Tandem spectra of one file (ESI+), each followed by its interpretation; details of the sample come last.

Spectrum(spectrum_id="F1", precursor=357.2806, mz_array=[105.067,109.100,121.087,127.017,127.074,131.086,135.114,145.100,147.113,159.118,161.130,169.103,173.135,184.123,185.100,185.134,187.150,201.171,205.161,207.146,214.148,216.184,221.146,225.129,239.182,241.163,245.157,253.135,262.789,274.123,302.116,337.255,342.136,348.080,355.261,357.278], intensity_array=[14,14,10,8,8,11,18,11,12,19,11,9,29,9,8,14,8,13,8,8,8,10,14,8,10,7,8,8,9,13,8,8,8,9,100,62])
Best ion formula, uncertain: C24H37O2+. Retention 4.0 min.

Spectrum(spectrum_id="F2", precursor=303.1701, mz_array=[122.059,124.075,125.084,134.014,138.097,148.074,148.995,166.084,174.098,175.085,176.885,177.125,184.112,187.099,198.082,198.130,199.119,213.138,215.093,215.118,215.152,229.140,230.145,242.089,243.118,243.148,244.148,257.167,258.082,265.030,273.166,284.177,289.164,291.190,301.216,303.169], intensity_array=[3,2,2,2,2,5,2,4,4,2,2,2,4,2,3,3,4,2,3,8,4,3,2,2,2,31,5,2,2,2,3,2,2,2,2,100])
Ion C17H23N2O3+, likely [M+H]+ of C17H22N2O3; structure open. Retention 4.2 min.
Fragment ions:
- m/z 124.075 C7H10NO+
- m/z 148.074 C9H10NO+
- m/z 184.112 C13H14N+
- m/z 213.138 C14H17N2+ loss of C3H6O3
- m/z 215.118 C13H15N2O+ loss of C4H8O2
- m/z 243.148 C15H19N2O+ loss of C2H4O2
- m/z 257.167 C16H21N2O+ loss of CH2O2
- m/z 303.169 C17H23N2O3+ (precursor)

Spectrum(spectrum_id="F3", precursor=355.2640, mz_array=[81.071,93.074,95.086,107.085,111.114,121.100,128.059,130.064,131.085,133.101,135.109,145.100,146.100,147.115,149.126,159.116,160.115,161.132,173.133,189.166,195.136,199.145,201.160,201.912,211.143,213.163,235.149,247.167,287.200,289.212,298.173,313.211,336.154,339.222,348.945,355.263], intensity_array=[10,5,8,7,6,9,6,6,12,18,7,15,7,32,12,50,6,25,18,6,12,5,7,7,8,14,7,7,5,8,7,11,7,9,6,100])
Ion formula C24H35O2+; adduct and structure open. Retention 4.2 min.

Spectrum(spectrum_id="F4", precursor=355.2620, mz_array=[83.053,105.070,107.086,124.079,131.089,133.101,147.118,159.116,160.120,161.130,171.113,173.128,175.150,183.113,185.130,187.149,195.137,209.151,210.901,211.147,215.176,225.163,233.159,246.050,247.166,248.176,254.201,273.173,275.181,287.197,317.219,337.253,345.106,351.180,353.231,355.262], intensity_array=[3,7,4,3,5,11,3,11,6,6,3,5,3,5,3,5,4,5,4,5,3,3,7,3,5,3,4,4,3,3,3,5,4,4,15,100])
Best ion formula, uncertain: C24H35O2+. Retention 4.0 min.

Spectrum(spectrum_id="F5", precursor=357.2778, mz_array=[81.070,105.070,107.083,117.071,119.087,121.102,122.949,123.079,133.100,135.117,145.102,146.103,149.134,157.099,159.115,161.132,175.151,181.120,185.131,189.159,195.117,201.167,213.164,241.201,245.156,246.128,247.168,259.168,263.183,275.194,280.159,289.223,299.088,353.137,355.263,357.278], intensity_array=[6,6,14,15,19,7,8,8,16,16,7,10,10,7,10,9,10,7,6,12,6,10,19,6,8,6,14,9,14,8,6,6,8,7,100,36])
Ion formula C24H37O2+; adduct and structure open. This scan alone may not settle the call. Retention 4.0 min.

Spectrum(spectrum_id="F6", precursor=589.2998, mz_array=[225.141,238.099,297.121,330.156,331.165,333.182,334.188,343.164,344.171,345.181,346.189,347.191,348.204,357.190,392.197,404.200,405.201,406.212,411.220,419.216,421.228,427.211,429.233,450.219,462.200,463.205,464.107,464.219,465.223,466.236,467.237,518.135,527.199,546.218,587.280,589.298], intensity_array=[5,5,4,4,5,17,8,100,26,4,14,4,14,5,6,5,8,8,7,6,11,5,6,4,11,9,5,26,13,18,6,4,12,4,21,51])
Tentatively C=CC1=C(C)C(CC2=NC(=Cc3[nH]c(CC4NC(=O)C(C)=C4CC)c(C)c3CCC(=O)O)C(CCC(=O)O)=C2C)NC1=O (C33H40N4O6, [M+H]+). Likely class: Tetrapyrroles and derivatives. Retention 4.1 min.
Fragment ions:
- m/z 331.165 C18H23N2O4+
- m/z 343.164 C19H23N2O4+
- m/z 345.181 C19H25N2O4+
- m/z 357.190 C19H25N4O3+
- m/z 392.197 C23H26N3O3+
- m/z 404.200 C24H26N3O3+
- m/z 405.201 C21H29N2O6+
- m/z 406.212 C24H28N3O3+
- m/z 419.216 C22H31N2O6+
- m/z 421.228 C29H29N2O+
- m/z 429.233 C31H29N2+
- m/z 462.200 C26H28N3O5+
- m/z 463.205 C30H27N2O3+
- m/z 589.298 C33H41N4O6+ (precursor)
Chance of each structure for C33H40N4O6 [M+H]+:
- C=CC1=C(C)C(CC2=NC(=Cc3[nH]c(CC4NC(=O)C(C)=C4CC)c(C)c3CCC(=O)O)C(CCC(=O)O)=C2C)NC1=O 0.50
- other 0.50

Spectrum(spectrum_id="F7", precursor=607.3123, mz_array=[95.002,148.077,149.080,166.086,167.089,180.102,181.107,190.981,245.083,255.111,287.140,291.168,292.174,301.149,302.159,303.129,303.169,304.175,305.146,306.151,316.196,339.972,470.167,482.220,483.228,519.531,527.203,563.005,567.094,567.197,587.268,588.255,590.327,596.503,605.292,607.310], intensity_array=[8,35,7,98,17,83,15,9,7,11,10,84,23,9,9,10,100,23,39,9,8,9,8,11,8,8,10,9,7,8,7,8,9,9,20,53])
Ion C33H43N4O7+, likely [M+H]+ of C33H42N4O7; structure open. Likely class: Tetrapyrroles and derivatives. Retention 4.1 min.
Fragment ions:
- m/z 148.077 C9H10NO+
- m/z 166.086 C9H12NO2+
- m/z 180.102 C10H14NO2+
- m/z 245.083 C15H9N4+
- m/z 255.111 C15H15N2O2+
- m/z 287.140 C16H19N2O3+
- m/z 301.149 C12H21N4O5+
- m/z 302.159 C14H24NO6+
- m/z 303.129 C11H19N4O6+
- m/z 303.169 C17H23N2O3+
- m/z 305.146 C11H21N4O6+
- m/z 483.228 C30H31N2O4+
- m/z 607.310 C33H43N4O7+ (precursor)

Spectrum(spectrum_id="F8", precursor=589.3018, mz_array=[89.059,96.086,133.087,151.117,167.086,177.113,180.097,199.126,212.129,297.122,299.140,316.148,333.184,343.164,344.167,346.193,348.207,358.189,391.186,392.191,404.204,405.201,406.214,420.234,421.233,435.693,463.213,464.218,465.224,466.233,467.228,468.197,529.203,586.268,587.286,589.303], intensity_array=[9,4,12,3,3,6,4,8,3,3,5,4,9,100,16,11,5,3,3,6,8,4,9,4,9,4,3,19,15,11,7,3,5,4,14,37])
Ion C33H41N4O6+, likely [M+H]+ of C33H40N4O6; structure open. Likely class: Tetrapyrroles and derivatives. Retention 4.0 min.
Fragment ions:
- m/z 180.097 C5H14N3O4+
- m/z 299.140 C17H19N2O3+
- m/z 333.184 C23H25O2+
- m/z 343.164 C19H23N2O4+
- m/z 346.193 C22H24N3O+
- m/z 348.207 C22H26N3O+
- m/z 404.204 C22H30NO6+
- m/z 421.233 C22H33N2O6+
- m/z 464.218 C26H30N3O5+
- m/z 465.224 C28H33O6+
- m/z 466.233 C26H32N3O5+
- m/z 467.228 C25H31N4O5+
- m/z 589.303 C33H41N4O6+ (precursor)
Chance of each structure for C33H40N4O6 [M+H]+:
- C=CC1=C(C)C(CC2=NC(=Cc3[nH]c(CC4NC(=O)C(C)=C4CC)c(C)c3CCC(=O)O)C(CCC(=O)O)=C2C)NC1=O 0.43
- C=CC1=C(C)C(=O)NC1CC1=NC(=Cc2[nH]c(CC3NC(=O)C(CC)=C3C)c(C)c2CCC(=O)O)C(CCC(=O)O)=C1C 0.05
- other 0.52

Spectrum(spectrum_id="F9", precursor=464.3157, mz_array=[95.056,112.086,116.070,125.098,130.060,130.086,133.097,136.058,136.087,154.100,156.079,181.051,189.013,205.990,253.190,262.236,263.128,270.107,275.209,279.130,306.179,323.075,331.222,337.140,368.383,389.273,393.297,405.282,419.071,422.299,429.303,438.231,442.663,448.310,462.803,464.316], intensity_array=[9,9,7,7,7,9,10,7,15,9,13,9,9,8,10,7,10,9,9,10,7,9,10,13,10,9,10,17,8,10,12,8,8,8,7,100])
Best ion formula, uncertain: C21H47NNaO8+. Another ion of the same compound would help confirm this. Retention 4.0 min.

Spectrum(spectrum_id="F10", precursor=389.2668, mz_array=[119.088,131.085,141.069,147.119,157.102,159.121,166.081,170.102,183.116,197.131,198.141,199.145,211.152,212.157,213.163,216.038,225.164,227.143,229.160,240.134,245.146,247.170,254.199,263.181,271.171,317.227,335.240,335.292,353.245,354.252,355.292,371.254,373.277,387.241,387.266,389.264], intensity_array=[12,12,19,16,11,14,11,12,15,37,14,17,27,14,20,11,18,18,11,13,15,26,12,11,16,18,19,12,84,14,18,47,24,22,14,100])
Mass differences fit H2O to 371.254, 2 H2O to 353.245. Low-mass fragments fit 170.102 C6H12N5O+, 157.102 C12H13+. Candidate ion formulas, none certain: C19H37N2O6+ (63% of fragment height). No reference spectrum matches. Retention 4.1 min.

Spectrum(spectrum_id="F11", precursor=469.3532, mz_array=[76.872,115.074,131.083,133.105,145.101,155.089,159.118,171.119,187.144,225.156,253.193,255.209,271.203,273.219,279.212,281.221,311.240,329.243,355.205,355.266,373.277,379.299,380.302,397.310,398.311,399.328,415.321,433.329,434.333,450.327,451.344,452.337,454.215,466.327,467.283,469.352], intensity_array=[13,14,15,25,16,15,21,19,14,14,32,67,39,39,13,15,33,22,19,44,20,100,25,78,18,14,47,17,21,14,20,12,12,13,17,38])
Best ion formula, uncertain: C27H49O6+. Retention 4.0 min.

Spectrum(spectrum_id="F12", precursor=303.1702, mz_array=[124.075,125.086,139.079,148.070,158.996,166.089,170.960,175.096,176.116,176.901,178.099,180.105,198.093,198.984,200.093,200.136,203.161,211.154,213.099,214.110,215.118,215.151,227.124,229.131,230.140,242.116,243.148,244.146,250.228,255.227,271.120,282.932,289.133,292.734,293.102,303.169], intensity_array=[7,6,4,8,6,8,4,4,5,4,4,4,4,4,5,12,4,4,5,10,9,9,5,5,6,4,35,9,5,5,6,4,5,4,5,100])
Best ion formula, uncertain: C17H23N2O3+. Retention 4.1 min.

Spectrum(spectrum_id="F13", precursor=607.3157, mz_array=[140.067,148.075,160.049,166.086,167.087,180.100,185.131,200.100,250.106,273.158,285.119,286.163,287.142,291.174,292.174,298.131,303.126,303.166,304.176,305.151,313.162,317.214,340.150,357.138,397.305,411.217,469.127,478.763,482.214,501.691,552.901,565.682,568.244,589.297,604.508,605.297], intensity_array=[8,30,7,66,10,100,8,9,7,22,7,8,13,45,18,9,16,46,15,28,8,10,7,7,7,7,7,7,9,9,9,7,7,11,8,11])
Best ion formula, uncertain: C33H43N4O7+. Likely class: Tetrapyrroles and derivatives. This scan alone may not settle the call. Retention 4.1 min.
Fragment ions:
- m/z 148.075 C9H10NO+
- m/z 166.086 C9H12NO2+
- m/z 185.131 C14H17+
- m/z 273.158 C16H21N2O2+
- m/z 285.119 C11H17N4O5+
- m/z 287.142 C21H19O+
- m/z 291.174 C21H23O+
- m/z 303.166 C12H23N4O5+
- m/z 304.176 C14H26NO6+
- m/z 305.151 C16H21N2O4+
- m/z 340.150 C15H22N3O6+
- m/z 357.138 C14H21N4O7+
- m/z 482.214 C27H32NO7+
- m/z 589.297 C33H41N4O6+ loss of H2O

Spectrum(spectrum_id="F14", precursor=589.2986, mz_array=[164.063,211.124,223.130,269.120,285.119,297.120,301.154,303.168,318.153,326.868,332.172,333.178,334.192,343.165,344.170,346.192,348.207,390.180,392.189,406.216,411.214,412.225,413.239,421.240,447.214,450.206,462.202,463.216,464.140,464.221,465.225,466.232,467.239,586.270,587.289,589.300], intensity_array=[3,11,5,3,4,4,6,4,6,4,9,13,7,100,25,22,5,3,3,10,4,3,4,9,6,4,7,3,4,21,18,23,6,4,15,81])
Tentatively C=CC1=C(C)C(CC2=NC(=Cc3[nH]c(CC4NC(=O)C(C)=C4CC)c(C)c3CCC(=O)O)C(CCC(=O)O)=C2C)NC1=O (C33H40N4O6, [M+H]+). Likely class: Tetrapyrroles and derivatives. This scan alone may not settle the call. Retention 4.1 min.
Fragment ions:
- m/z 211.124 C14H15N2+
- m/z 223.130 C8H19N2O5+
- m/z 297.120 C12H17N4O5+
- m/z 301.154 C17H21N2O3+
- m/z 334.192 C21H24N3O+
- m/z 343.165 C19H23N2O4+
- m/z 346.192 C22H24N3O+
- m/z 348.207 C22H26N3O+
- m/z 406.216 C29H28NO+
- m/z 413.239 C19H33N4O6+
- m/z 447.214 C28H31O5+
- m/z 462.202 C26H28N3O5+
- m/z 465.225 C28H33O6+
- m/z 466.232 C26H32N3O5+
- m/z 589.300 C33H41N4O6+ (precursor)
Chance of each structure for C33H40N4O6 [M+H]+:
- C=CC1=C(C)C(CC2=NC(=Cc3[nH]c(CC4NC(=O)C(C)=C4CC)c(C)c3CCC(=O)O)C(CCC(=O)O)=C2C)NC1=O 0.58
- other 0.42

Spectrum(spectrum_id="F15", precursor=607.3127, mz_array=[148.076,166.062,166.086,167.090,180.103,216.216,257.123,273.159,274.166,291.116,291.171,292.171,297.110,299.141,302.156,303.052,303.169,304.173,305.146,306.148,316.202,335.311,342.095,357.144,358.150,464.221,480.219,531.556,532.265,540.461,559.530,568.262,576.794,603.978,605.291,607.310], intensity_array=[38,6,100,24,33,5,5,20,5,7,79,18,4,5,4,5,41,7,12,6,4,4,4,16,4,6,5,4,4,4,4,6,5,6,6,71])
Best ion formula, uncertain: C33H43N4O7+. Likely class: Tetrapyrroles and derivatives. Retention 4.1 min.
Fragment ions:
- m/z 148.076 C9H10NO+
- m/z 166.062 C7H8N3O2+
- m/z 166.086 C9H12NO2+
- m/z 180.103 C10H14NO2+
- m/z 257.123 C10H17N4O4+
- m/z 273.159 C16H21N2O2+
- m/z 274.166 C13H24NO5+
- m/z 291.116 C23H15+
- m/z 291.171 C16H23N2O3+
- m/z 292.171 C20H22NO+
- m/z 303.169 C17H23N2O3+
- m/z 305.146 C11H21N4O6+
- m/z 316.202 C18H26N3O2+
- m/z 342.095 C18H16NO6+
- m/z 357.144 C19H21N2O5+
- m/z 480.219 C31H30NO4+
- m/z 607.310 C33H43N4O7+ (precursor)

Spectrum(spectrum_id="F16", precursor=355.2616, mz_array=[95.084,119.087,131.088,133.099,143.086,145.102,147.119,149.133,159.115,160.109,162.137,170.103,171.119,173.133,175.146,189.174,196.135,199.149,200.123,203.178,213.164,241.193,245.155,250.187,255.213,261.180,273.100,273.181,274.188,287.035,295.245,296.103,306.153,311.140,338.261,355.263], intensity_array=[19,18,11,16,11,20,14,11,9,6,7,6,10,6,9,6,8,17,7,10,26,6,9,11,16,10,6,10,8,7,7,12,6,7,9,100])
Best ion formula, uncertain: C24H35O2+. Retention 4.0 min.

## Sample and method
Source: Homo sapiens
Acquired on: impact
This injection: time: day 2; extract: ethanol-water (9:1); material: feces; method: C18 reverse phase, ESI positive, Maxis Impact HD; clinical group: healthy
Study: Malawi Legume Study
